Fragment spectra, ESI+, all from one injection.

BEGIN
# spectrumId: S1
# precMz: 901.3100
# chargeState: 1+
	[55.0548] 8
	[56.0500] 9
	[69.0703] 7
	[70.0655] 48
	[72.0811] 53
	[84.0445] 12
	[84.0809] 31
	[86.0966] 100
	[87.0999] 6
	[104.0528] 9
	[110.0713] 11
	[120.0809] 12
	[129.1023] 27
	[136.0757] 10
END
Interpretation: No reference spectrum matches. No confident formula. By mass alone: 136.0757 C8H10NO+, 129.1023 C6H13N2O+, 120.0809 C8H10N+, 110.0713 C5H8N3+, 86.0966 C5H12N+, 84.0809 C5H10N+, 84.0445 C4H6NO+, 72.0811 C4H10N+, 70.0655 C4H8N+, 69.0703 C5H9+, 56.0500 C3H6N+, 55.0548 C4H7+. Often a marker: 86.0966 (leucine or isoleucine immonium), 84.0809 (lysine or pipecolate immonium), 70.0655 (proline immonium); isomers are possible. It comes off at 5.3 min.

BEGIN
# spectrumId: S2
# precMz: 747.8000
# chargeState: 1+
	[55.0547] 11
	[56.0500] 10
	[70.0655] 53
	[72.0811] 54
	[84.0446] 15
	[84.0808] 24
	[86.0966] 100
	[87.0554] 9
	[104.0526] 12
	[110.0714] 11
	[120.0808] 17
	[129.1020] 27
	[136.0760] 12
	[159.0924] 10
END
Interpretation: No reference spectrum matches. No confident formula. By mass alone: 159.0924 C10H11N2+, 136.0760 C8H10NO+, 129.1020 C6H13N2O+, 120.0808 C8H10N+, 110.0714 C5H8N3+, 87.0554 C3H7N2O+, 86.0966 C5H12N+, 84.0808 C5H10N+, 84.0446 C4H6NO+, 72.0811 C4H10N+, 70.0655 C4H8N+, 56.0500 C3H6N+, 55.0547 C4H7+. Often a marker: 120.0808 (phenylalanine immonium), 86.0966 (leucine or isoleucine immonium), 84.0808 (lysine or pipecolate immonium); isomers are possible. It comes off at 5.4 min.

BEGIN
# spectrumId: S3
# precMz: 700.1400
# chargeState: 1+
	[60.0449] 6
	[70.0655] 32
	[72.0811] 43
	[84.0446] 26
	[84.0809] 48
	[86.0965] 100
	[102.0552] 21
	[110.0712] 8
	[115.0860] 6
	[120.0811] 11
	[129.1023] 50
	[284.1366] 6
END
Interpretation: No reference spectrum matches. No confident formula. By mass alone: 129.1023 C6H13N2O+, 120.0811 C8H10N+, 110.0712 C5H8N3+, 102.0552 C4H8NO2+, 86.0965 C5H12N+, 84.0809 C5H10N+, 84.0446 C4H6NO+, 72.0811 C4H10N+, 70.0655 C4H8N+, 60.0449 C2H6NO+. Often a marker: 86.0965 (leucine or isoleucine immonium), 84.0809 (lysine or pipecolate immonium), 84.0446 (glutamate or glutamine fragment); isomers are possible. It comes off at 5.4 min.

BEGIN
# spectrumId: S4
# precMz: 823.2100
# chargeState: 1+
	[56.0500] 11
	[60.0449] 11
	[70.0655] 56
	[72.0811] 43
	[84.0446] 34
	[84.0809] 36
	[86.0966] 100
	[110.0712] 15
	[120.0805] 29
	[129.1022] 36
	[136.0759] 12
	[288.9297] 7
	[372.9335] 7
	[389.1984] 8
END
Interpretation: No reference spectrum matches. No confident formula. By mass alone: 136.0759 C8H10NO+, 129.1022 C6H13N2O+, 120.0805 C8H10N+, 110.0712 C5H8N3+, 86.0966 C5H12N+, 84.0809 C5H10N+, 84.0446 C4H6NO+, 72.0811 C4H10N+, 70.0655 C4H8N+, 60.0449 C2H6NO+, 56.0500 C3H6N+. Often a marker: 120.0805 (phenylalanine immonium), 86.0966 (leucine or isoleucine immonium), 84.0809 (lysine or pipecolate immonium); isomers are possible. It comes off at 5.8 min.

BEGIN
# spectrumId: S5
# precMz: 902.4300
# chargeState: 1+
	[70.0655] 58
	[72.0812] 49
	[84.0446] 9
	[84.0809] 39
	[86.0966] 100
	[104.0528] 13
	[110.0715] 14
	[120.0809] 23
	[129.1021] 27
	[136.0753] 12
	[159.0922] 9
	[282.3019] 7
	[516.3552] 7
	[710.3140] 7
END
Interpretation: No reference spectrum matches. No confident formula. By mass alone: 159.0922 C10H11N2+, 129.1021 C6H13N2O+, 120.0809 C8H10N+, 110.0715 C5H8N3+, 86.0966 C5H12N+, 84.0809 C5H10N+, 84.0446 C4H6NO+, 72.0812 C4H10N+, 70.0655 C4H8N+. Often a marker: 120.0809 (phenylalanine immonium), 86.0966 (leucine or isoleucine immonium), 84.0809 (lysine or pipecolate immonium); isomers are possible. It comes off at 5.9 min.

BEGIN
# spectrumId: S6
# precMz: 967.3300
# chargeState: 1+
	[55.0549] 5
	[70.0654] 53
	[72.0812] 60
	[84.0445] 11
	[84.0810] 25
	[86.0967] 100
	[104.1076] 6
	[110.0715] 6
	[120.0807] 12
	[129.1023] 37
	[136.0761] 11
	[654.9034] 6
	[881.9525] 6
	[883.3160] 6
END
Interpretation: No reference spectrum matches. No confident formula. By mass alone: 136.0761 C8H10NO+, 129.1023 C6H13N2O+, 120.0807 C8H10N+, 110.0715 C5H8N3+, 104.1076 C5H14NO+, 86.0967 C5H12N+, 84.0810 C5H10N+, 84.0445 C4H6NO+, 72.0812 C4H10N+, 70.0654 C4H8N+, 55.0549 C4H7+. Often a marker: 86.0967 (leucine or isoleucine immonium), 84.0810 (lysine or pipecolate immonium), 70.0654 (proline immonium); isomers are possible. It comes off at 5.9 min.

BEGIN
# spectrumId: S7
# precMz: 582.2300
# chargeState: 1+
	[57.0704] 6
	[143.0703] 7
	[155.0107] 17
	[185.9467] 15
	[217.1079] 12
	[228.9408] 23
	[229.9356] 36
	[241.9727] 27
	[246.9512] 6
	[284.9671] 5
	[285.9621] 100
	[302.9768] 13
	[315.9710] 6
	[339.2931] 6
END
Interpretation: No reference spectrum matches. No confident formula. By mass alone: 143.0703 C7H11O3+, 57.0704 C4H9+. It comes off at 6.7 min.

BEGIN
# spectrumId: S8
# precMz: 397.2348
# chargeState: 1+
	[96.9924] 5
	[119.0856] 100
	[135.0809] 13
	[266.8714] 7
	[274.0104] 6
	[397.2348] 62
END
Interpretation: Best ion formula, uncertain: C23H34NaO4+. This ion alone may not settle the call. It comes off at 6.8 min.
Peak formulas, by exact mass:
397.2348 = precursor
135.0809 = C9H11O+
119.0856 = C9H11+
96.9924 = C4HO3+

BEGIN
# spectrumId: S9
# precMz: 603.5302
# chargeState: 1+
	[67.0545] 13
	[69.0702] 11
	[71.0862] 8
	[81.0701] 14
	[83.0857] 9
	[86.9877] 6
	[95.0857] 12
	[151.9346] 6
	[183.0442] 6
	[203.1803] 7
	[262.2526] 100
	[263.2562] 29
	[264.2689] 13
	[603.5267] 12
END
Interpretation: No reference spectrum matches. Candidate ion formulas, none certain: C34H71N2O6+ 0.84. The first would be C34H67NO6 as [M+NH4]+. Under C34H71N2O6+: assigned ions: 264.2689 C18H34N+, 262.2526 C18H32N+, 203.1803 C15H23+, 95.0857 C7H11+, 83.0857 C6H11+, 81.0701 C6H9+, 71.0862 C5H11+, 69.0702 C5H9+, 67.0545 C5H7+. It comes off at 9.8 min.

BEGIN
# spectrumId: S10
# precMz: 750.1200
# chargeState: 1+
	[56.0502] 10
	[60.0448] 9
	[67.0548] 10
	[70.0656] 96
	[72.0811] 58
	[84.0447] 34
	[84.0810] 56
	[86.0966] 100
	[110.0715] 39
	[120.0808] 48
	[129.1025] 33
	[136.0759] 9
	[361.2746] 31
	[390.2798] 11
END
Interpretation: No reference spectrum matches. No confident formula. By mass alone: 136.0759 C8H10NO+, 129.1025 C6H13N2O+, 120.0808 C8H10N+, 110.0715 C5H8N3+, 86.0966 C5H12N+, 84.0810 C5H10N+, 84.0447 C4H6NO+, 72.0811 C4H10N+, 70.0656 C4H8N+, 67.0548 C5H7+, 60.0448 C2H6NO+, 56.0502 C3H6N+. Often a marker: 120.0808 (phenylalanine immonium), 110.0715 (histidine immonium), 86.0966 (leucine or isoleucine immonium); isomers are possible. It comes off at 11.9 min.

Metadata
Source: Mus musculus
Mass spectrometer: Q Exactive
Preparation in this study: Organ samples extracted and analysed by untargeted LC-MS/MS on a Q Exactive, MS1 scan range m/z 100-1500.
Sex: female
Material: lung
Project: ABX 3D Mouse Plates 22-28
Repository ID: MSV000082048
